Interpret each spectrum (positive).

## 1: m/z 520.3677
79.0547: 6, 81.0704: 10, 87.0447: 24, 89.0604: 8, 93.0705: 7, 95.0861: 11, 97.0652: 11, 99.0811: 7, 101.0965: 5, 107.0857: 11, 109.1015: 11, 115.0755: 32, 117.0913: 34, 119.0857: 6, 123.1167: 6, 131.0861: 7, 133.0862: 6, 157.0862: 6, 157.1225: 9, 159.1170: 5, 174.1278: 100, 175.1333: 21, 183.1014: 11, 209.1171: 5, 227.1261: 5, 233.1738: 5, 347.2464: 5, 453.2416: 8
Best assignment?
By mass alone: 174.1278 C12H16N+, 159.1170 C12H15+, 157.1225 C9H17O2+, 157.0862 C8H13O3+, 133.0862 C6H13O3+, 131.0861 C10H11+, 119.0857 C9H11+, 117.0913 C6H13O2+, 115.0755 C6H11O2+, 109.1015 C8H13+, 107.0857 C8H11+, 101.0965 C6H13O+, 99.0811 C6H11O+, 97.0652 C6H9O+, 95.0861 C7H11+, 93.0705 C7H9+, 89.0604 C4H9O2+, 87.0447 C4H7O2+, 81.0704 C6H9+, 79.0547 C6H7+. Observed at 10.9 min.

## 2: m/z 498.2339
95.0497: 45 C6H7O+, 95.0860: 48 C7H11+, 105.0700: 46 C8H9+, 119.0860: 47 C9H11+, 121.1015: 57 C9H13+, 123.0810: 44 C8H11O+, 133.1016: 44 C10H13+, 135.0806: 46 C9H11O+, 145.1011: 45 C11H13+, 173.0962: 48 C12H13O+, 177.0908: 48 C11H13O2+, 227.1074: 48 C15H15O2+, 283.1334: 49, 325.1435: 63, 343.1544: 58, 353.1394: 48 C21H21O5+, 357.1701: 52 C21H25O5+, 371.1482: 56, 385.1619: 75, 389.1571: 49, 403.1748: 83, 417.1928: 66 C23H29O7+, 431.1667: 97, 435.2039: 45 C23H31O8+, 445.1831: 49, 449.1839: 97, 463.1923: 100, 481.2055: 50
Which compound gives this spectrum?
C24H36NO10+; most likely C24H32O10 as [M+NH4]+. No structure assigned. (p = 0.96). Observed at 7.5 min.

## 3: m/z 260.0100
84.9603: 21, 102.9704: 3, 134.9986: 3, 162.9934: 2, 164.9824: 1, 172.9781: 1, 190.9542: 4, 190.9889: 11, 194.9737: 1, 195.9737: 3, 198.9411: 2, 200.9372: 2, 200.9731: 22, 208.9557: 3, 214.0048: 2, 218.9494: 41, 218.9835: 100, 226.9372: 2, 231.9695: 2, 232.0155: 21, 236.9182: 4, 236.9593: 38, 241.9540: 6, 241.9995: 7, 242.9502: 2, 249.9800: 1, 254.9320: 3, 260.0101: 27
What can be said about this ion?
Likely inorganic or metal-containing ion. (p = 0.80). Observed at 0.5 min.

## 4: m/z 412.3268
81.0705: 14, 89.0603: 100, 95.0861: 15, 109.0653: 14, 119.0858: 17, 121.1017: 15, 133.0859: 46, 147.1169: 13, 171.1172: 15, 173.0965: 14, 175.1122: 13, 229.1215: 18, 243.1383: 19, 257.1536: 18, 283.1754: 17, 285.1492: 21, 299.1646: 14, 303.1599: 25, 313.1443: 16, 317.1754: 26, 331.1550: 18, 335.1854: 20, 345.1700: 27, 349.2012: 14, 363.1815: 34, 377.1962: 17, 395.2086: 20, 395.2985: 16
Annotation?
Tentative composition C20H46NO7+. Observed at 9.6 min.

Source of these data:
Source given for the study: environmental samples
Mass spectrometer: Q Exactive
Study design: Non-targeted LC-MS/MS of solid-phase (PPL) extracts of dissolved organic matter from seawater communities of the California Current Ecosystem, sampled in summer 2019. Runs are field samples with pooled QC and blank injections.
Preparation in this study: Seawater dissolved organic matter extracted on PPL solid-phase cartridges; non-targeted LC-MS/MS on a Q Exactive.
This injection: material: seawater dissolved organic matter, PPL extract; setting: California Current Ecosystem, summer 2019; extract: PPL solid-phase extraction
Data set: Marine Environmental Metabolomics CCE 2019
